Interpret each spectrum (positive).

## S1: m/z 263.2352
95.085 85 C7H11+
107.085 16 C8H11+
109.101 91 C8H13+
121.101 34 C9H13+
123.116 60 C9H15+
133.101 33 C10H13+
135.116 33 C10H15+
137.132 37 C10H17+
147.117 31 C11H15+
149.132 32 C11H17+
151.148 27 C11H19+
161.132 36 C12H17+
163.148 35 C12H19+
165.163 33 C12H21+ loss of C6H10O
175.148 31 C13H19+ loss of C5H12O
189.163 20 C14H21+ loss of C4H10O
245.226 235 C18H29+ loss of H2O
263.236 999 C18H31O+ precursor
Assignment: Probably FA 18:2, C18H32O2, as [M+H-H2O]+. Confidence 0.72. Elutes at 1013 s.

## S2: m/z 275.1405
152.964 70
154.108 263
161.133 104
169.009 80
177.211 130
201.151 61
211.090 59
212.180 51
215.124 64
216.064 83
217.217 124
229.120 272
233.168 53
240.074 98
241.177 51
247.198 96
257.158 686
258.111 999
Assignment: Composition C12H23N2O3S+; not identified further. This scan alone may not settle the call. Some main peaks are unassigned, so the spectrum may be mixed. Elutes at 241 s.

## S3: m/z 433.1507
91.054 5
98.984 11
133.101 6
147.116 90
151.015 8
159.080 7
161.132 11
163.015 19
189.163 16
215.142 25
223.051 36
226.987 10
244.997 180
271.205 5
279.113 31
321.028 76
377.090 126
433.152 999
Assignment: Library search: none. Ranked ion formulas (unconfirmed): C19H31O7P2+, score 0.44; C24H27NaO4P+, score 0.12. Precursor loses C4H8 to 377.090. Fragments with one fitting formula: 161.132 C12H17+, 147.116 C11H15+. Elutes at 589 s.

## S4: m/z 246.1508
97.101 8
101.041 41 C5H9S+
105.000 24
115.057 10
116.052 14
123.116 54 C9H15+
142.159 487 C9H20N+
157.104 66 C9H17S+ loss of C3H7NO2
183.119 28
200.146 339 C11H22NS+ loss of CH2O2
229.125 718 C12H21O2S+ loss of NH3
246.151 999 C12H24NO2S+ precursor
Assignment: [M+H]+ of C12H23NO2S; best candidate, uncertain: 2-octyl-1,3-thiazolidine-4-carboxylic acid, CCCCCCCCC1NC(C(=O)O)CS1. Confidence 0.69. Elutes at 416 s.
Structure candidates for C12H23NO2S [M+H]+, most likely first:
- 2-octyl-1,3-thiazolidine-4-carboxylic acid, CCCCCCCCC1NC(C(=O)O)CS1, p=0.69
- none of these, p=0.31

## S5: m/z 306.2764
93.069 201 C7H9+
95.085 803 C7H11+
107.085 281 C8H11+
109.101 620 C8H13+
121.101 374 C9H13+
123.116 319 C9H15+
135.116 374 C10H15+
137.132 185 C10H17+
145.101 164 C11H13+
149.132 255 C11H17+
163.148 186 C12H19+
173.132 201
177.163 164 C13H21+
187.148 155
191.179 189 C14H23+
271.241 528 C20H31+ loss of H2O + NH3
289.252 999 C20H33O+ loss of NH3
306.278 293 C20H36NO+ precursor
Assignment: Tentatively the lipid FA 20:3 amide (C20H35NO, [M+H]+). Confidence 0.59. Elutes at 1383 s.

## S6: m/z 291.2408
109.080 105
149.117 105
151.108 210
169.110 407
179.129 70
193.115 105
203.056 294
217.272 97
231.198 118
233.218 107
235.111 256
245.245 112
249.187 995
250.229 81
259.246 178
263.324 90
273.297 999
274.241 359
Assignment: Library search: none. No formula scored well. Elutes at 691 s.

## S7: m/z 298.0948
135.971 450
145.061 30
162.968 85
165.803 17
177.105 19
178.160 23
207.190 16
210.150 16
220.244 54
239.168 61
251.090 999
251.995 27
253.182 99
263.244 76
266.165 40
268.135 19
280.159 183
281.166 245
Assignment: Composition C11H16N5O3S+; not identified further. This scan alone may not settle the call. Some main peaks are unassigned, so the spectrum may be mixed. Elutes at 237 s.

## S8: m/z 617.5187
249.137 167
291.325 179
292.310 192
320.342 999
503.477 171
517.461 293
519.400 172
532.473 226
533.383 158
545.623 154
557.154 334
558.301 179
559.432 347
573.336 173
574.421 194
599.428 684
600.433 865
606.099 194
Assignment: Composition C36H70N2NaO4+; not identified further. This ion alone may not settle the call. Some main peaks are unassigned, so the spectrum may be mixed. Elutes at 994 s.

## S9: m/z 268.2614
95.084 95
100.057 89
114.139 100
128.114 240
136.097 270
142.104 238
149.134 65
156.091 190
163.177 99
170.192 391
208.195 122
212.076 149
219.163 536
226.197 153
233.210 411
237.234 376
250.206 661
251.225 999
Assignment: Tentative composition C17H34NO+. Some main peaks are unassigned, so the spectrum may be mixed. Elutes at 1260 s.

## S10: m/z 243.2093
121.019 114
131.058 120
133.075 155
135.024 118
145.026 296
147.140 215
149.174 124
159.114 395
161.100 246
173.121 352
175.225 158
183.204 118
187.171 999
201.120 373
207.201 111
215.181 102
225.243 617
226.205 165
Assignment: Composition C18H27+; not identified further. This scan alone may not settle the call. Some main peaks are unassigned, so the spectrum may be mixed. Elutes at 854 s.

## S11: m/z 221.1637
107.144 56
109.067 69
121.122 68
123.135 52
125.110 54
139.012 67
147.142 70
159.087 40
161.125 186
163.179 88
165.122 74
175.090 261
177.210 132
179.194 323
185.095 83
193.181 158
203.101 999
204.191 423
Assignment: Tentative composition C13H21N2O+. This scan alone may not settle the call. Some main peaks are unassigned, so the spectrum may be mixed. Elutes at 263 s.

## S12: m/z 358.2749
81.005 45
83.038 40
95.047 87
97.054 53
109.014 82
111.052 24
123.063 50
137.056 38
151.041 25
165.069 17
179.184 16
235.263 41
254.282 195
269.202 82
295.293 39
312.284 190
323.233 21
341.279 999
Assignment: Tentative composition C20H40NO2S+. This scan alone may not settle the call. Some main peaks are unassigned, so the spectrum may be mixed. Elutes at 1430 s.

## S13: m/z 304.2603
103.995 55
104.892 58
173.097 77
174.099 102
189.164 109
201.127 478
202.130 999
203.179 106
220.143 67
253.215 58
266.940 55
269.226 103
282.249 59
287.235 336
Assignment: Tentative composition C18H35NNaO+. This ion alone may not settle the call. Elutes at 1364 s.

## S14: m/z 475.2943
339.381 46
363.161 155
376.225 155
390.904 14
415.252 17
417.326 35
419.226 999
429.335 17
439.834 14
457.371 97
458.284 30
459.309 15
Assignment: Composition C28H44O4P+; not identified further. This scan alone may not settle the call. Some main peaks are unassigned, so the spectrum may be mixed. Elutes at 1053 s.

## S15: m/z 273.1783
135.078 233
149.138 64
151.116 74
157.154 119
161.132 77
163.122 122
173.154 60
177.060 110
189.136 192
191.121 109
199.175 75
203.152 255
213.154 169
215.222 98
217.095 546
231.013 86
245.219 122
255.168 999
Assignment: Tentative composition C13H25N2O4+. Elutes at 1177 s.

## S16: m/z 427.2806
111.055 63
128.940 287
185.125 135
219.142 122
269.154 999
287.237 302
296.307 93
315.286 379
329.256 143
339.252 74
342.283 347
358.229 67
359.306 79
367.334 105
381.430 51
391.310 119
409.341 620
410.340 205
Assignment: Tentative composition C27H39O4+. Elutes at 852 s.

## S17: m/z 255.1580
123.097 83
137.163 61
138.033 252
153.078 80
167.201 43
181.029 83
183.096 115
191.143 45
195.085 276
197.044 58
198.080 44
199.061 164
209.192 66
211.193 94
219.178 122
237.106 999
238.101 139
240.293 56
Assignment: Tentative composition C14H23O4+. This scan alone may not settle the call. Some main peaks are unassigned, so the spectrum may be mixed. Elutes at 313 s.

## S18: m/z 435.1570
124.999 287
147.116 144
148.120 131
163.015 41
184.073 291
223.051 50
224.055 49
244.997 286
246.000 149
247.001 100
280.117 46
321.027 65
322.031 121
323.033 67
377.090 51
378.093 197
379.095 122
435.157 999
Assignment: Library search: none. No formula scored well. Precursor loses C4H8 to 379.095. Fragments with one fitting formula: 147.116 C11H15+. Elutes at 1265 s.

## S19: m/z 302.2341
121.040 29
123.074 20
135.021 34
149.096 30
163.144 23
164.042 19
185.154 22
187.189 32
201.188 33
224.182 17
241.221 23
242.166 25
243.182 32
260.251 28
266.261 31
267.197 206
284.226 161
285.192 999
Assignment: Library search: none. No formula scored well. Precursor loses H2O to 284.226, H2O + NH3 to 267.197. Elutes at 1112 s.

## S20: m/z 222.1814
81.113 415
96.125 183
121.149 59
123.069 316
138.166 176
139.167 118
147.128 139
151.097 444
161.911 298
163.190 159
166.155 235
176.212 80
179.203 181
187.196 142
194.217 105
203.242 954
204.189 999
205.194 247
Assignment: Tentative composition C12H25NNaO+. This ion alone may not settle the call. Some main peaks are unassigned, so the spectrum may be mixed. Elutes at 792 s.

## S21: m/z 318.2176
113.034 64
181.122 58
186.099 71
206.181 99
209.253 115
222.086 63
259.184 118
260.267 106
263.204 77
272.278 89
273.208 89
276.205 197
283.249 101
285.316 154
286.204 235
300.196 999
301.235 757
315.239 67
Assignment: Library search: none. No formula scored well. Fragments with one fitting formula: 113.034 C4H5N2O2+. Elutes at 1296 s.

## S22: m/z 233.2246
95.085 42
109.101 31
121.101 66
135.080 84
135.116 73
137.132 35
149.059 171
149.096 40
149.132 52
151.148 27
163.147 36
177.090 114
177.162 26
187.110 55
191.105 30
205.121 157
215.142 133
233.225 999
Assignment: Tentative composition C17H29+. This spectrum alone may not be enough to confirm it. Elutes at 723 s.

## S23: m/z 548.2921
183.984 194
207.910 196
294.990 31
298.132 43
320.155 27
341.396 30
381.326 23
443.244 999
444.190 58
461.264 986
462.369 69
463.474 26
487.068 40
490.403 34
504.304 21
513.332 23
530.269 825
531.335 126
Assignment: Composition C24H48NNaO9P+; not identified further. This scan alone may not settle the call. Elutes at 1222 s.

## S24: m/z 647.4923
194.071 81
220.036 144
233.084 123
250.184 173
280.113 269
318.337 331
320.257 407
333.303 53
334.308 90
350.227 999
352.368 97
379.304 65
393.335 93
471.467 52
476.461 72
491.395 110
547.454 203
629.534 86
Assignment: Tentative composition C36H68N2NaO6+. This scan alone may not settle the call. Elutes at 1154 s.

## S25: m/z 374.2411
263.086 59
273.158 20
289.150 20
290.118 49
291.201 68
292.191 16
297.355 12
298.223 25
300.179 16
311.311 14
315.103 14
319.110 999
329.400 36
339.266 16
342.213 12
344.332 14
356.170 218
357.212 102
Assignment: Tentative composition C21H32N3O3+. This ion alone may not settle the call. Some main peaks are unassigned, so the spectrum may be mixed. Elutes at 391 s.

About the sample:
Organism: Homo sapiens
Acquired on: LTQ Orbitrap Velos
Material: Calu-3 2B4 cells
Treatment: icMERS-CoV infection
Method: lipidomics, positive mode
Time: 3 hours
Dataset: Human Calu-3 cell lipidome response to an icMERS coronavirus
